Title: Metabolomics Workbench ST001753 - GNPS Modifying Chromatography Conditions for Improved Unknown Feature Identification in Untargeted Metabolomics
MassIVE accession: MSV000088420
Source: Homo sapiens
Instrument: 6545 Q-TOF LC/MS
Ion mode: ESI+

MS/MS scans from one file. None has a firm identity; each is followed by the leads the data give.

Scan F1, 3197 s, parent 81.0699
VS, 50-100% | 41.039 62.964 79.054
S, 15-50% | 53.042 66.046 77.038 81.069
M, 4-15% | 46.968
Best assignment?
Best ion formula, uncertain: C6H9+. Possibly formed in the source.

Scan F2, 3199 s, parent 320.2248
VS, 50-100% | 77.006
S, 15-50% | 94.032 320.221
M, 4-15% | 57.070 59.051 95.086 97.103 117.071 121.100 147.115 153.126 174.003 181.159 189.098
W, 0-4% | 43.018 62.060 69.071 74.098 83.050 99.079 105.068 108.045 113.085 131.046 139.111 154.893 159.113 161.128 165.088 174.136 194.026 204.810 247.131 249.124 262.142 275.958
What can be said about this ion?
Ion C16H34NO3S+, likely [M+H]+ of C16H33NO3S; structure open.
Peaks:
  121.100 C9H13+ loss of C7H21NO3S
  94.032 C2H8NOS+
  77.006 C2H5OS+
  57.070 C4H9+

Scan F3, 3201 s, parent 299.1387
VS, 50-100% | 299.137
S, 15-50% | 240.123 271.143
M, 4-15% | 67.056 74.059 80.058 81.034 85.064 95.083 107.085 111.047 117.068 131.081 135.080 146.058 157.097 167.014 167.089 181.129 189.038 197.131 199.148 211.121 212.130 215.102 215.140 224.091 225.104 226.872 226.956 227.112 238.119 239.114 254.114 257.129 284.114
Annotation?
Best ion formula, uncertain: C17H19N2O3+.

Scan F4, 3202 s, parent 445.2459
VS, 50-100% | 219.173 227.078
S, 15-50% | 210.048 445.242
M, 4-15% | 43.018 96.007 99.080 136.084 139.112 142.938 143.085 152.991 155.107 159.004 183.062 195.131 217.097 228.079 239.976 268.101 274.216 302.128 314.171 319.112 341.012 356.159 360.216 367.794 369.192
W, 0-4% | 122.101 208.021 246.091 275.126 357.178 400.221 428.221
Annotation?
By mass alone: 143.085 C11H11+, 139.112 C9H15O+, 43.018 C2H3O+. Formula: undetermined. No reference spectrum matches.

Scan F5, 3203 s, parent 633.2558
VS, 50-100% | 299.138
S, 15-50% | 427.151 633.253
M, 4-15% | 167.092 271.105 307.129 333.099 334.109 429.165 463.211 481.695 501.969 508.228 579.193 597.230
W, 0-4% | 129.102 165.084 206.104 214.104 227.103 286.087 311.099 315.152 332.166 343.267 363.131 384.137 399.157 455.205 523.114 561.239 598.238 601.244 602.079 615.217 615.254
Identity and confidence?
Tentative formulas, best first: C36H38N2NaO7+ (77% of fragment height). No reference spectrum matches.

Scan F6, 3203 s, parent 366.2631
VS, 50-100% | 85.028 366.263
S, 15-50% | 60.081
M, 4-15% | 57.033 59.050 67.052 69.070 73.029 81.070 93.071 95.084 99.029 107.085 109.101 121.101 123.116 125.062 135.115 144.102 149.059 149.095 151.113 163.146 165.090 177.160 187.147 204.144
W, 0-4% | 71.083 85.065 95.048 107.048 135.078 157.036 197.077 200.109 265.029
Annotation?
Tentatively the lipid CAR 14:3 (C21H35NO4, [M+H]+).
Peaks:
  366.263 C21H36NO4+ (precursor)
  187.147 C14H19+ loss of C7H17NO4
  165.090 C10H13O2+
  149.095 C10H13O+
  149.059 C9H9O2+
  144.102 C7H14NO2+
  123.116 C9H15+
  121.101 C9H13+
  109.101 C8H13+
  107.085 C8H11+
  85.028 C4H5O2+
  81.070 C6H9+
  69.070 C5H9+
  60.081 C3H10N+
  59.050 C3H7O+
  57.033 C3H5O+

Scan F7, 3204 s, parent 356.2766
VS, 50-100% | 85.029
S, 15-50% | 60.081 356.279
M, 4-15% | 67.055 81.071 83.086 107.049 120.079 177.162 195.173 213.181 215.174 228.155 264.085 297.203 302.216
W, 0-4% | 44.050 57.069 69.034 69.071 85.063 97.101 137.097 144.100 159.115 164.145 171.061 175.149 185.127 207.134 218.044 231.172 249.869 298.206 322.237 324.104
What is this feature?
By mass alone: 107.049 C7H7O+, 85.029 C4H5O2+, 83.086 C6H11+. Commonly read as 85.029 (the acylcarnitine marker), though other structures fit. Formula: undetermined. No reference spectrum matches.

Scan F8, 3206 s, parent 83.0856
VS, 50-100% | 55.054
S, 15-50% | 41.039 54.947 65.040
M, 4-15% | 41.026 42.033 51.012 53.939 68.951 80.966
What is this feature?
Best ion formula, uncertain: C6H11+. The call may need more than this one scan.
Peaks:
  55.054 C4H7+ loss of C2H4
  41.039 C3H5+ loss of C3H6

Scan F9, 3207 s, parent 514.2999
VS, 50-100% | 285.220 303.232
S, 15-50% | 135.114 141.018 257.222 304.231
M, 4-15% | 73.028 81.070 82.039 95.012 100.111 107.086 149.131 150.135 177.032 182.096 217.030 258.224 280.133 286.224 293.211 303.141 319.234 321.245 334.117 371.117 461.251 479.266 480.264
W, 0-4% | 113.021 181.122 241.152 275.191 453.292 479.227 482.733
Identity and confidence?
Ion C26H44NO9+, likely [M+NH4]+ of C26H40O9; structure open.
Peaks:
  461.251 C26H37O7+ loss of 2 H2O + NH3
  321.245 C23H31N+•
  303.232 C20H31O2+
  293.211 C18H29O3+
  285.220 C20H29O+
  280.133 C18H18NO2+
  182.096 C13H12N+
  141.018 C6H5O4+
  107.086 C8H11+
  95.012 C5H3O2+
  81.070 C6H9+
  73.028 C3H5O2+

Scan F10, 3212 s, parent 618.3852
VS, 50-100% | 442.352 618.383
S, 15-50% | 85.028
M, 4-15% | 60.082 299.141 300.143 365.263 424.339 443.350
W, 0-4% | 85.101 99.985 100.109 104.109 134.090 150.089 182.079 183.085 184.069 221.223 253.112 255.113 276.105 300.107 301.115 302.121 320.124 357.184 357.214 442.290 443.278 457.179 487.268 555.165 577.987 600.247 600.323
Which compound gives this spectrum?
Mass differences fit C6H8O6 to 442.352. By mass alone: 85.028 C4H5O2+. Commonly read as 85.028 (the acylcarnitine marker), though other structures fit. Formula: undetermined. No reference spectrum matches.

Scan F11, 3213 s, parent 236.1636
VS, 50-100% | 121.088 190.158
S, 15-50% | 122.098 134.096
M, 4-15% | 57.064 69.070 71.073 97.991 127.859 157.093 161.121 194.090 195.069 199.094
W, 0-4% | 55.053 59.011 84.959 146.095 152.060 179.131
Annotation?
Mass differences fit CH2O2 to 190.158. By mass alone: 134.096 C9H12N+, 69.070 C5H9+. Formula: undetermined. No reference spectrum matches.

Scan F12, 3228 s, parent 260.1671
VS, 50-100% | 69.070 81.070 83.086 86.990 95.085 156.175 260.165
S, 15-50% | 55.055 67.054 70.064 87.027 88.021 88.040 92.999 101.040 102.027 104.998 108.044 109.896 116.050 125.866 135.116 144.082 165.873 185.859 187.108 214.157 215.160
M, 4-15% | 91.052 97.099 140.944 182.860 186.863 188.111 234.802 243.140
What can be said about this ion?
Mass differences fit NH3 to 243.140. Tentative formulas, best first: C13H26NO2S+ (50% of fragment height). Top candidate: [M+H]+ of C13H25NO2S. If C13H26NO2S+: peaks explained: 243.140 C13H23O2S+, 188.111 C9H18NOS+, 156.175 C10H22N+, 135.116 C10H15+, 108.044 C6H6NO+, 95.085 C7H11+, 88.040 C3H6NO2+, 88.021 C3H6NS+, 87.027 C4H7S+, 86.990 C3H3OS+, 83.086 C6H11+, 81.070 C6H9+, 69.070 C5H9+, 67.054 C5H7+. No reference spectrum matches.

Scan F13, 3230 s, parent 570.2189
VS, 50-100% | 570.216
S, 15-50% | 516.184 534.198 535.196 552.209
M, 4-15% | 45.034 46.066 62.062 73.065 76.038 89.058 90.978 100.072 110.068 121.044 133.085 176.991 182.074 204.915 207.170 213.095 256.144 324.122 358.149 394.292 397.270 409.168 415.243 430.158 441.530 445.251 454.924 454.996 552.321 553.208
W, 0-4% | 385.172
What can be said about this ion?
Mass differences fit H2O to 552.209, 2 H2O to 534.198. By mass alone: 46.066 C2H8N+. Formula: undetermined. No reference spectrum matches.

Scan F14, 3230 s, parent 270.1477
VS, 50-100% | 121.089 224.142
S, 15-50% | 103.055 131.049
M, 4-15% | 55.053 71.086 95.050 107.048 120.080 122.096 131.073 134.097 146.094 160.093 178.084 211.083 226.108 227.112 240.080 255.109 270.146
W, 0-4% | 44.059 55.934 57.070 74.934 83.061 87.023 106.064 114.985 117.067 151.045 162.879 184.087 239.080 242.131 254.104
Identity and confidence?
Mass differences fit CH2O2 to 224.142. By mass alone: 122.096 C8H12N+, 120.080 C8H10N+. Formula: undetermined. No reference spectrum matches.

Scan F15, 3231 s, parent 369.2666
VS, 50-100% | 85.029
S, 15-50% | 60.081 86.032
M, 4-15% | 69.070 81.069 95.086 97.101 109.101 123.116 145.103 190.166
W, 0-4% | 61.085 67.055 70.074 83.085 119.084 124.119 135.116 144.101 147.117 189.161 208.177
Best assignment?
By mass alone: 85.029 C4H5O2+, 81.069 C6H9+, 69.070 C5H9+. Commonly read as 85.029 (the acylcarnitine marker), though other structures fit. Formula: undetermined. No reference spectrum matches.
